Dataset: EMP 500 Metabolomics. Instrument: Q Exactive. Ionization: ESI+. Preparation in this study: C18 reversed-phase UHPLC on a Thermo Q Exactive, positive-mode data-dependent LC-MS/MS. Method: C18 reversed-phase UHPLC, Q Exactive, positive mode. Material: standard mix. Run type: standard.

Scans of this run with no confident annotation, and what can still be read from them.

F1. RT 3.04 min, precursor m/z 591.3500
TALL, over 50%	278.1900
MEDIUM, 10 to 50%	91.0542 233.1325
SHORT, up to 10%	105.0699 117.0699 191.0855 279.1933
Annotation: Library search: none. Formula: undetermined. Small ions: 117.0699 C9H9+, 105.0699 C8H9+, 91.0542 C7H7+.

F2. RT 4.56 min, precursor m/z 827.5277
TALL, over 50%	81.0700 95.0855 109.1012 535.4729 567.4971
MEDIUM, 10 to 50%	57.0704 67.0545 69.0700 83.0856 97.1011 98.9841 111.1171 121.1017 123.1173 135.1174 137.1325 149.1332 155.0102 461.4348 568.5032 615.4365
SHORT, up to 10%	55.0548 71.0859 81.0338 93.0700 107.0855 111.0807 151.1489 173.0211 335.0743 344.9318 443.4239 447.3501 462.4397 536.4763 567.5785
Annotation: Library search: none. Formula: undetermined. Small ions: 123.1173 C9H15+, 109.1012 C8H13+, 97.1011 C7H13+, 95.0855 C7H11+, 83.0856 C6H11+, 81.0700 C6H9+, 69.0700 C5H9+, 67.0545 C5H7+.

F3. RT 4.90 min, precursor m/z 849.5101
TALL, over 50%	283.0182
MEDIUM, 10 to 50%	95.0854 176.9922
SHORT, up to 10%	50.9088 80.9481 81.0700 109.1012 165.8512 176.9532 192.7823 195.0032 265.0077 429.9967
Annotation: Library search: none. Formula: undetermined. Small ions: 109.1012 C8H13+, 95.0854 C7H11+, 81.0700 C6H9+.

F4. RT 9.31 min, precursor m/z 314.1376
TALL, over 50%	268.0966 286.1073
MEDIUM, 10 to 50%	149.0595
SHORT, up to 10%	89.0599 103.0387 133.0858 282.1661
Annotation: [M+H]+ of C18H19NO4; probably Coumarin 314, CCOC(=O)c1cc2cc3c4c(c2oc1=O)CCCN4CCC3 or a near isomer.
Chance of each structure for C18H19NO4 [M+H]+: Coumarin 314, CCOC(=O)c1cc2cc3c4c(c2oc1=O)CCCN4CCC3: 46%; other: 54%
